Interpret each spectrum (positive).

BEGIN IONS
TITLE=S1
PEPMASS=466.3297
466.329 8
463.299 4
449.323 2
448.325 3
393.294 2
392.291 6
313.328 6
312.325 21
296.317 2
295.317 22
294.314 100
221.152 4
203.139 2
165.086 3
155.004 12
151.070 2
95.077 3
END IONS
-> Ion formula C23H49NO6P+; adduct and structure open. This scan alone may not settle the call. Observed at 7.3 min.

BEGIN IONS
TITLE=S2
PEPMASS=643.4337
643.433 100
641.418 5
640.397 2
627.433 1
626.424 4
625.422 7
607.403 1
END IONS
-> Likely formula C40H60O5 ([M+Na]+, ion C40H60NaO5+). Observed at 7.3 min.

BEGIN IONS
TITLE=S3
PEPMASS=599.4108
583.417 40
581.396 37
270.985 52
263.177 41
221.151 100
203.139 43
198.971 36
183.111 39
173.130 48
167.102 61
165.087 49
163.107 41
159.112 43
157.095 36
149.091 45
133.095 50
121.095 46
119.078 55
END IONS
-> Best ion formula, uncertain: C40H55O4+. This scan alone may not settle the call. Much of the strong signal is not assigned to this ion. Observed at 7.3 min.

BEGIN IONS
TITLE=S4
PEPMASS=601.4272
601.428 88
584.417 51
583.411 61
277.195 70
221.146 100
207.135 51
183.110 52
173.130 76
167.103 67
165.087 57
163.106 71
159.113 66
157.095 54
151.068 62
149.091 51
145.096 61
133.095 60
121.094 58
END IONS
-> Best ion formula, uncertain: C40H57O4+. This scan alone may not settle the call. Observed at 7.3 min.

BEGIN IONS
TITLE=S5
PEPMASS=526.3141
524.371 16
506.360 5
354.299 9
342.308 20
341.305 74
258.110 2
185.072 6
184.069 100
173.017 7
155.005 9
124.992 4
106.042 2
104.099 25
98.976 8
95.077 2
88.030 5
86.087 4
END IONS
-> Ion formula C24H49NO9P+; adduct and structure open. This scan alone may not settle the call. Observed at 7.3 min.

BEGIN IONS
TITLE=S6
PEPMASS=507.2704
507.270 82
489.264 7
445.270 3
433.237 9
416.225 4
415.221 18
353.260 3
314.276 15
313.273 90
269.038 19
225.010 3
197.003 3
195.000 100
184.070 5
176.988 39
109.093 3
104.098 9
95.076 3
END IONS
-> Ion formula C22H45NaO9P+; adduct and structure open. Observed at 7.4 min.

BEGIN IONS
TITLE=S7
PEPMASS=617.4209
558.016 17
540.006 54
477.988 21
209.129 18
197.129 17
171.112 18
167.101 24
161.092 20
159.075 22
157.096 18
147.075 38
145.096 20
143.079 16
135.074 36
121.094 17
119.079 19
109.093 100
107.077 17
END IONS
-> Best ion formula, uncertain: C40H57O5+. This scan alone may not settle the call. Much of the strong signal is not assigned to this ion. Observed at 7.4 min.

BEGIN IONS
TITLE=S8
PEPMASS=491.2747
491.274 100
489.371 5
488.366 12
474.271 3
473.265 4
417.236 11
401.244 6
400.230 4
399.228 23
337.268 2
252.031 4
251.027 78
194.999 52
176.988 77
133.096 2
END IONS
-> Ion formula C22H45NaO8P+; adduct and structure open. Observed at 7.7 min.

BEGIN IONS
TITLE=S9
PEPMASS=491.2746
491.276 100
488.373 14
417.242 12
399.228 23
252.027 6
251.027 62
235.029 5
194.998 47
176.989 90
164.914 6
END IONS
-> Ion formula C22H45NaO8P+; adduct and structure open. Observed at 7.8 min.

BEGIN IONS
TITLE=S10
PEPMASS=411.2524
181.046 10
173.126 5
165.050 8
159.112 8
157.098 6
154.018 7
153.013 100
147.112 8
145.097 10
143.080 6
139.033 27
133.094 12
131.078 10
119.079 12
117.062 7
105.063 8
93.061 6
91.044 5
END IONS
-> Best ion formula, uncertain: C26H35O4+. This scan alone may not settle the call. Much of the strong signal is not assigned to this ion. Observed at 7.9 min.

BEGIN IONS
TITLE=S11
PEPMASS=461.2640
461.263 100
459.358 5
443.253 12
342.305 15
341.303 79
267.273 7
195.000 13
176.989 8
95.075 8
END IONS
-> Ion formula C21H43NaO7P+; adduct and structure open. Observed at 8.4 min.

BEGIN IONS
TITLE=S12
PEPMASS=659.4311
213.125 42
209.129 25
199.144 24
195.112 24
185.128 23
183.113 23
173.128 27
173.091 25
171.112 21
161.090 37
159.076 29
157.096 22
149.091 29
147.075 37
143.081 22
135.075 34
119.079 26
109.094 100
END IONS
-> Best ion formula, uncertain: C42H59O6+. Much of the strong signal is not assigned to this ion. Observed at 8.4 min.

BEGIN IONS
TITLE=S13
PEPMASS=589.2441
589.244 19 C35H33N4O5+ (precursor)
575.265 3
565.282 5
564.237 6
561.250 3
534.259 18
533.255 100 C33H33N4O3+ loss of C2O2
529.226 2
505.223 11 C31H29N4O3+ loss of C4H4O2
492.251 5
473.233 3
462.239 2
461.233 10
460.225 9
459.215 3
447.219 5
END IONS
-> Likely formula C35H32N4O5 ([M+H]+, ion C35H33N4O5+). Class: Tetrapyrroles and derivatives. This scan alone may not settle the call. Estimated probability 0.80. Observed at 8.5 min.
Ranked candidates for C35H32N4O5 [M+H]+: C=Cc1c(C)c2cc3nc(c4c5[nH]c(cc6nc(cc1[nH]2)C(C)=C6CC)c(C)c5C(=O)C4C(=O)OC)C(C=CC(=O)O)=C3C 0.28; not listed 0.72

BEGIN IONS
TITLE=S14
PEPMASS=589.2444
589.245 25 C35H33N4O5+ (precursor)
587.229 11
565.281 6
564.235 7
534.258 18
533.255 100 C33H33N4O3+ loss of C2O2
530.231 3
529.219 3
506.229 3
505.224 11 C31H29N4O3+ loss of C4H4O2
492.251 4
483.224 2
473.241 3
461.234 11
460.228 13 C32H30NO2+ loss of C3H3N3O3
459.225 3
447.220 4
431.190 2
END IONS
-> Likely formula C35H32N4O5 ([M+H]+, ion C35H33N4O5+). Class: Tetrapyrroles and derivatives. This scan alone may not settle the call. Estimated probability 0.87. Observed at 8.6 min.
Ranked candidates for C35H32N4O5 [M+H]+: C=Cc1c(C)c2cc3nc(c4c5[nH]c(cc6nc(cc1[nH]2)C(C)=C6CC)c(C)c5C(=O)C4C(=O)OC)C(C=CC(=O)O)=C3C 0.31; not listed 0.69

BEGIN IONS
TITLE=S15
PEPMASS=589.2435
589.245 100 C35H33N4O5+ (precursor)
587.230 76
546.257 5
545.253 12 C34H33N4O3+ loss of CO2
543.240 10 C34H31N4O3+ loss of CH2O2
533.258 14 C33H33N4O3+ loss of C2O2
530.229 5
529.221 9 C33H29N4O3+ loss of C2H4O2
527.210 7 C33H27N4O3+ loss of C2H6O2
514.234 5
513.227 11 C33H29N4O2+ loss of C2H4O3
512.217 5
511.212 12 C33H27N4O2+ loss of C2H6O3
486.241 6
485.234 9
484.224 8 C29H30N3O4+ loss of C6H3NO
483.217 11
482.209 5
END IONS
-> Best ion formula, uncertain: C35H33N4O5+. Estimated probability 0.58. Observed at 8.6 min.
Ranked candidates for C35H32N4O5 [M+H]+: C=Cc1c(C)c2cc3nc(c4c5[nH]c(cc6nc(cc1[nH]2)C(C)=C6CC)c(C)c5C(=O)C4C(=O)OC)C(C=CC(=O)O)=C3C 0.47; not listed 0.53

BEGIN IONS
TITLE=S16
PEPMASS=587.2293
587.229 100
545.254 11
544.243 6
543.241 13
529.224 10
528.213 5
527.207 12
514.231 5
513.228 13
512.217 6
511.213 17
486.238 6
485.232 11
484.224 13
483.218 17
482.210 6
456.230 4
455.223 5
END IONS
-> Precursor loses CO2 to 543.241, C2H4O2 to 527.207, C2H2O3 to 513.228. Tentative formulas, best first: C22H39N2O16+ (78% of fragment height). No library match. Observed at 8.6 min.

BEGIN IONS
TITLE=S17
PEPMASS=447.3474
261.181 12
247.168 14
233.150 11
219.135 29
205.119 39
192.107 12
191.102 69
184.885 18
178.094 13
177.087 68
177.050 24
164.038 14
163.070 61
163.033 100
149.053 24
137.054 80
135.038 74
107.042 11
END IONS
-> Best ion formula, uncertain: C28H47O4+. Much of the strong signal is not assigned to this ion. Observed at 8.9 min.

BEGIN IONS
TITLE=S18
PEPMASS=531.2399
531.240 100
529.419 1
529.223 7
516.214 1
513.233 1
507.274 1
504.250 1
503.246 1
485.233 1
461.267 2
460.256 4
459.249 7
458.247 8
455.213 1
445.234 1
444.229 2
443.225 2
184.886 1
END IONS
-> Best ion formula, uncertain: C33H31N4O3+. Observed at 9.0 min.

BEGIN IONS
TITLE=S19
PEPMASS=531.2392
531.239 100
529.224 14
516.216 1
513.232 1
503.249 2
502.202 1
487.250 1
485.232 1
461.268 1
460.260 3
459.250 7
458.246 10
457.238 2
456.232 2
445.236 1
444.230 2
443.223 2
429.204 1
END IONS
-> Best ion formula, uncertain: C33H31N4O3+. Observed at 9.1 min.

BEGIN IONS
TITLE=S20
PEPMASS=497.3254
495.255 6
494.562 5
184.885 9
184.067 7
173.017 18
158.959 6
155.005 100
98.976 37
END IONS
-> Tentatively the lipid LPG O-18:1 (C24H49O8P, [M+H]+). This scan alone may not settle the call. Estimated probability 0.57. Observed at 9.1 min.

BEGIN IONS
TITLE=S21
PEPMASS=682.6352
682.633 10 C42H84NO5+ (precursor)
666.628 11
665.629 55
664.624 94 C42H82NO4+ loss of H2O
647.613 9
646.620 30
628.600 8
424.380 9 C26H50NO3+
382.369 5 C24H48NO2+
318.301 5 C18H40NO3+
301.296 8
300.288 47
283.284 24
282.278 100 C18H36NO+
265.252 15 C18H33O+
264.267 39 C18H34N+
252.267 12
109.096 7
END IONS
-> Tentatively the lipid Cer 42:1;O4 (C42H83NO5, [M+H]+). Estimated probability 0.52. Observed at 9.3 min.

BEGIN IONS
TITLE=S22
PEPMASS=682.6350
682.638 11 C42H84NO5+ (precursor)
666.632 9
665.626 36
664.624 77 C42H82NO4+ loss of H2O
647.620 7
646.616 22 C42H80NO3+ loss of 2 H2O
628.603 6 C42H78NO2+ loss of 3 H2O
424.377 4
318.299 5 C18H40NO3+
308.302 4
301.293 6
300.288 42 C18H38NO2+
283.281 21
282.278 100 C18H36NO+
266.258 4
265.254 14 C18H33O+
264.265 29
252.267 9 C17H34N+
END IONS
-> Tentatively the lipid Cer 42:1;O4 (C42H83NO5, [M+H]+). Estimated probability 0.52. Observed at 9.3 min.

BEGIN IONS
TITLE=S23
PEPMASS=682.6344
682.634 8 C42H84NO5+ (precursor)
666.632 11
665.625 32
664.626 76 C42H82NO4+ loss of H2O
647.613 14
646.613 26 C42H80NO3+ loss of 2 H2O
628.604 5 C42H78NO2+ loss of 3 H2O
424.383 5
382.364 4
318.302 4
301.293 11
300.288 40 C18H38NO2+
283.283 23
282.278 100 C18H36NO+
265.253 18 C18H33O+
264.267 39
254.289 3
252.266 13
END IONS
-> Tentatively the lipid Cer 42:1;O4 (C42H83NO5, [M+H]+). Estimated probability 0.52. Observed at 9.3 min.

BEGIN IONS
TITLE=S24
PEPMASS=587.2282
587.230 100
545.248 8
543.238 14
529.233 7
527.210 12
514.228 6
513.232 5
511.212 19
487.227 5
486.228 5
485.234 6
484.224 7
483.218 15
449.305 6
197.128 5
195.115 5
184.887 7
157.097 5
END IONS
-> Precursor loses CO2 to 543.238. Formula: undetermined. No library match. Observed at 9.4 min.

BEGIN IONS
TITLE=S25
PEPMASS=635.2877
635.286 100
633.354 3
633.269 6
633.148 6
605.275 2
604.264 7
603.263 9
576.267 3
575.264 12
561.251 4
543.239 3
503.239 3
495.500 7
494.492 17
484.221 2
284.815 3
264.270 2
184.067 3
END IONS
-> Best ion formula, uncertain: C37H39N4O6+. Observed at 9.4 min.

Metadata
Species: Kyphosus hawaiiensis
Instrument: maXis
Preparation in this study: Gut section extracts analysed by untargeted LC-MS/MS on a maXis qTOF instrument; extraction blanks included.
This injection: material: hindgut; setting: wild-caught; treatment: wild diet
Project: Kyphosid gut samples from Kona monodiet trials Feb 2020
Repository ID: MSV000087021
